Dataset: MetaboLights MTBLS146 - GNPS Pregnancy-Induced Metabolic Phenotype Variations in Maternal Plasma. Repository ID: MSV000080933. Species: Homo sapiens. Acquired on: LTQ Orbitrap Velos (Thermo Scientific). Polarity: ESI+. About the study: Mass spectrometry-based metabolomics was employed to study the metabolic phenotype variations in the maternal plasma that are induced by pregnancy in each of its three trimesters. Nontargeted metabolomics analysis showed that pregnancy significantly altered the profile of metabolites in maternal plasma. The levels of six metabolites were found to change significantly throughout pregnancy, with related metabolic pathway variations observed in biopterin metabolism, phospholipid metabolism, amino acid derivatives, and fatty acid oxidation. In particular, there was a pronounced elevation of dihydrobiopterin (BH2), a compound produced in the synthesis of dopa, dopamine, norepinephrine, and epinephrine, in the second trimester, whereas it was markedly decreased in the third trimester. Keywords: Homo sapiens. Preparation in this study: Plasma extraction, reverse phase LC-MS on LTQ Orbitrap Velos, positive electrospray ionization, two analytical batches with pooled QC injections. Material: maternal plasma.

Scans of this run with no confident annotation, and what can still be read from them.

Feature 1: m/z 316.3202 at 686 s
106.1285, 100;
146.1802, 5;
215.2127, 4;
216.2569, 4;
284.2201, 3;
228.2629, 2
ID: Tentative composition C19H42NO2+. A better scan would help confirm this. Some main peaks are unassigned, so the spectrum may be mixed.

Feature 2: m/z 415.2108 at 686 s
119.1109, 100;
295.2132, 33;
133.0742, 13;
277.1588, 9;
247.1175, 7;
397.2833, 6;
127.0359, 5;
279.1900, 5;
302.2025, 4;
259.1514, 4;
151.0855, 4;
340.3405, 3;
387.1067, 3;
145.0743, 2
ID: Tentative composition C22H32NaO6+. A better scan would help confirm this. Some main peaks are unassigned, so the spectrum may be mixed.

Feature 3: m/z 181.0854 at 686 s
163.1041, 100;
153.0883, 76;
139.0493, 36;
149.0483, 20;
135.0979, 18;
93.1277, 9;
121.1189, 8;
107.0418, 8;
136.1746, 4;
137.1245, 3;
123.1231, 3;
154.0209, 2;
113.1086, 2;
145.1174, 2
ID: Tentative composition C10H13O3+. A better scan would help confirm this. Some main peaks are unassigned, so the spectrum may be mixed.

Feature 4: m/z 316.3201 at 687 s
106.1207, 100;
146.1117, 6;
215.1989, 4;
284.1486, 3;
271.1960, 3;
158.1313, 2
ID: Tentative composition C19H42NO2+. A better scan would help confirm this. Some main peaks are unassigned, so the spectrum may be mixed.

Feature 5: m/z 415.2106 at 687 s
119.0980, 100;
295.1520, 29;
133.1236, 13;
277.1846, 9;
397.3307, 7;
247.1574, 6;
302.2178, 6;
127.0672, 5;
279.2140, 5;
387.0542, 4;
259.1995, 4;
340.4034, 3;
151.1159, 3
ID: Tentative composition C22H32NaO6+. A better scan would help confirm this. Some main peaks are unassigned, so the spectrum may be mixed.

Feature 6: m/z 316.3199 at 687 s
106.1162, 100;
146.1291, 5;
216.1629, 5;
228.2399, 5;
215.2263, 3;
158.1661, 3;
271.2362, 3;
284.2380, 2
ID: Tentative composition C19H42NO2+. A better scan would help confirm this. Some main peaks are unassigned, so the spectrum may be mixed.

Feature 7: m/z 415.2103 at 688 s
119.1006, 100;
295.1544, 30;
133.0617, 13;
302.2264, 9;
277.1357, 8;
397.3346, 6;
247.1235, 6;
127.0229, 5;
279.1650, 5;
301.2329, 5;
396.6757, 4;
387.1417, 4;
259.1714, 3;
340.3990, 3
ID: Tentative composition C24H31O6+. A better scan would help confirm this. Some main peaks are unassigned, so the spectrum may be mixed.

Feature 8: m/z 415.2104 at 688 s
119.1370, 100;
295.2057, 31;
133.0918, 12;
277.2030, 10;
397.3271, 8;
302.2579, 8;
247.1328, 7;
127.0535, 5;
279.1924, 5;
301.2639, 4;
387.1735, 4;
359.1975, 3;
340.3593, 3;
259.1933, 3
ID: Tentative composition C24H31O6+. A better scan would help confirm this. Some main peaks are unassigned, so the spectrum may be mixed.

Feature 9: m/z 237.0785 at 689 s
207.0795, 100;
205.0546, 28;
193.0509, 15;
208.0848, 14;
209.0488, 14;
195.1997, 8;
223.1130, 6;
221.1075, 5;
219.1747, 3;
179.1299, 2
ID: Reads as siloxane background ion. A better scan would help confirm this. Confidence 0.93.

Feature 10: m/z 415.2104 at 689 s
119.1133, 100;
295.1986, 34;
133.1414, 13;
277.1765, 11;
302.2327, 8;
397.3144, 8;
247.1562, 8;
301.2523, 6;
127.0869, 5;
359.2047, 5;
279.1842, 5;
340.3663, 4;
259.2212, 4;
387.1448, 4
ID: Tentative composition C24H31O6+. A better scan would help confirm this. Some main peaks are unassigned, so the spectrum may be mixed.

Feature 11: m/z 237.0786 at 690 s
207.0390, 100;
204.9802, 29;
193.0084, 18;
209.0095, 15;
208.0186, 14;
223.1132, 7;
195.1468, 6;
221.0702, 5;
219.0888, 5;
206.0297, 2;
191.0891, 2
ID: Reads as siloxane background ion. A better scan would help confirm this. Confidence 0.92.

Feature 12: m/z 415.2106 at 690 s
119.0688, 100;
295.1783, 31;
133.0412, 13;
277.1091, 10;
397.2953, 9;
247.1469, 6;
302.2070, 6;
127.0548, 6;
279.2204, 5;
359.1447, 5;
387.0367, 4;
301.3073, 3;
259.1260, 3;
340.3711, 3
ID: Tentative composition C24H31O6+. A better scan would help confirm this. Confidence 0.78.
Annotated peaks: 119.0688: C5H11O3+; 127.0548: C10H7+; 247.1469: C19H19+ (loss of C5H12O6); 277.1091: C15H17O5+ (loss of C9H14O)

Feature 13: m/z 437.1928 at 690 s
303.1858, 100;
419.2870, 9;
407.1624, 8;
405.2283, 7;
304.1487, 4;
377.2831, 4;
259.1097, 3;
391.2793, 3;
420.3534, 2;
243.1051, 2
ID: Tentative composition C24H30NaO6+. Another ion of the same compound would help confirm this. Some main peaks are unassigned, so the spectrum may be mixed.

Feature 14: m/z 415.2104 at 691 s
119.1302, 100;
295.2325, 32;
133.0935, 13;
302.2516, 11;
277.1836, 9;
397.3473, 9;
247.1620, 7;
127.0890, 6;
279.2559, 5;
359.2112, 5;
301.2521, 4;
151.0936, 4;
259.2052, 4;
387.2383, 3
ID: Tentative composition C24H31O6+. A better scan would help confirm this. Some main peaks are unassigned, so the spectrum may be mixed.

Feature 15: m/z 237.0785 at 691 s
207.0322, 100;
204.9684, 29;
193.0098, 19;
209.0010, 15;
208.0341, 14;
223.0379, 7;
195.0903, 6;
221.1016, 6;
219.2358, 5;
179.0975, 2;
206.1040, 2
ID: Reads as siloxane background ion. A better scan would help confirm this. Confidence 0.90.

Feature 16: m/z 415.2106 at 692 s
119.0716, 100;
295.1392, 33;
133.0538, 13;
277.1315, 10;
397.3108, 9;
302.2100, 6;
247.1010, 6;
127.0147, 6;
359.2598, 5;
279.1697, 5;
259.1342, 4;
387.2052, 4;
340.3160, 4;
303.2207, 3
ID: Tentative composition C24H31O6+. A better scan would help confirm this. Confidence 0.78.
Annotated peaks: 119.0716: C5H11O3+

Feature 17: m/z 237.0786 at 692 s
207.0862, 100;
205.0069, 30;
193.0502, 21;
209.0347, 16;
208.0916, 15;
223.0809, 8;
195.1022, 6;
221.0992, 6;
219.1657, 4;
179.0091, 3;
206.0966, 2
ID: Reads as siloxane background ion. A better scan would help confirm this. Confidence 0.93.

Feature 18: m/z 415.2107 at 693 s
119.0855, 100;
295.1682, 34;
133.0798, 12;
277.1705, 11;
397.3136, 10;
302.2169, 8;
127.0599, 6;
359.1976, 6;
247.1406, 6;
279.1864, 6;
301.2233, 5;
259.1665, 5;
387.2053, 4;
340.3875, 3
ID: Tentative composition C24H31O6+. A better scan would help confirm this. Confidence 0.80.
Annotated peaks: 119.0855: C9H11+; 295.1682: C20H23O2+ (loss of C4H8O4)

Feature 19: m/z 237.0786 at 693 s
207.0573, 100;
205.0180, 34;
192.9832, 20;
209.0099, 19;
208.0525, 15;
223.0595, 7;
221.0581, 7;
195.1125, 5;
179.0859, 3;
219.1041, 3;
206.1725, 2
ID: Reads as siloxane background ion. A better scan would help confirm this. Confidence 0.93.

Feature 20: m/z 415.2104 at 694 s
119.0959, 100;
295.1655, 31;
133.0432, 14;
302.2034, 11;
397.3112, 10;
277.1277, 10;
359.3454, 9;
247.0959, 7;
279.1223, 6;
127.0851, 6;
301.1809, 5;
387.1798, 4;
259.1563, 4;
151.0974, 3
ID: Tentative composition C24H31O6+. A better scan would help confirm this. Some main peaks are unassigned, so the spectrum may be mixed.

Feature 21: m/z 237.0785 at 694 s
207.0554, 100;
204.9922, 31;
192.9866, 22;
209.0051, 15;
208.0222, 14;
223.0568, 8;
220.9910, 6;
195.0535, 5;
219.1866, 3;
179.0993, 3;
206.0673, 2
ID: Reads as siloxane background ion. A better scan would help confirm this. Confidence 0.93.

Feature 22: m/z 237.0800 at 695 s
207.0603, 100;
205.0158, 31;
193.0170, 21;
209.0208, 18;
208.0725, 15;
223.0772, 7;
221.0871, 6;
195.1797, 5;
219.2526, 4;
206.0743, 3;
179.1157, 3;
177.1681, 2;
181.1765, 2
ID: Reads as siloxane background ion. A better scan would help confirm this. Confidence 0.91.

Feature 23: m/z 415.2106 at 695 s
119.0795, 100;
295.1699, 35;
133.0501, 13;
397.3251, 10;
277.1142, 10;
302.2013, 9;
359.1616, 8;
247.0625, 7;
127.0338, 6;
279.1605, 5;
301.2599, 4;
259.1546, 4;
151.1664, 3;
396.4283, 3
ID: Tentative composition C24H31O6+. A better scan would help confirm this. Some main peaks are unassigned, so the spectrum may be mixed.

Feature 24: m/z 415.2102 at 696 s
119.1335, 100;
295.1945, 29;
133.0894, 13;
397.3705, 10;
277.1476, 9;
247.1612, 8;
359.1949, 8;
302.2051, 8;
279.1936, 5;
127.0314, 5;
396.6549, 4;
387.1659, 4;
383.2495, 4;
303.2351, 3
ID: Tentative composition C24H31O6+. A better scan would help confirm this. Some main peaks are unassigned, so the spectrum may be mixed.

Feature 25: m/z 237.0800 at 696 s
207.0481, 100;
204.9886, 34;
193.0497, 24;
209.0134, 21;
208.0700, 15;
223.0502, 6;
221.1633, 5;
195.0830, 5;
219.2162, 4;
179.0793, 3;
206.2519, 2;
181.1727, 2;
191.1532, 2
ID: Reads as siloxane background ion. A better scan would help confirm this. Confidence 0.91.

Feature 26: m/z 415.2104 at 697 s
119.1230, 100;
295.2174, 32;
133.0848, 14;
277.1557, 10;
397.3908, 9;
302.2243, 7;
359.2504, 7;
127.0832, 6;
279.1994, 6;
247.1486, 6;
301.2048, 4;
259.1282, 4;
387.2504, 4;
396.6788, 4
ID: Tentative composition C24H31O6+. A better scan would help confirm this. Some main peaks are unassigned, so the spectrum may be mixed.

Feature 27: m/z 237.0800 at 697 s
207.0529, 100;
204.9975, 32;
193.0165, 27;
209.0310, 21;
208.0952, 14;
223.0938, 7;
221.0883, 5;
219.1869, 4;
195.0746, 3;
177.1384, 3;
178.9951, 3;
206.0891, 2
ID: Reads as siloxane background ion. A better scan would help confirm this. Confidence 0.88.

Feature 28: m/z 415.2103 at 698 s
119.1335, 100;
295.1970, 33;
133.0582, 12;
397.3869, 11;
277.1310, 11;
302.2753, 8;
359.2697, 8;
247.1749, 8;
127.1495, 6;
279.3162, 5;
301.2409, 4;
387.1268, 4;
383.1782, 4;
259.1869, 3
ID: Tentative composition C24H31O6+. A better scan would help confirm this. Some main peaks are unassigned, so the spectrum may be mixed.

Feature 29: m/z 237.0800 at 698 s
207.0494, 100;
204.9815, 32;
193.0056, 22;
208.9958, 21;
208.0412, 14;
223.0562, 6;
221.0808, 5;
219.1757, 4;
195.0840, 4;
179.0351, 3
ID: Reads as siloxane background ion. A better scan would help confirm this. Confidence 0.91.
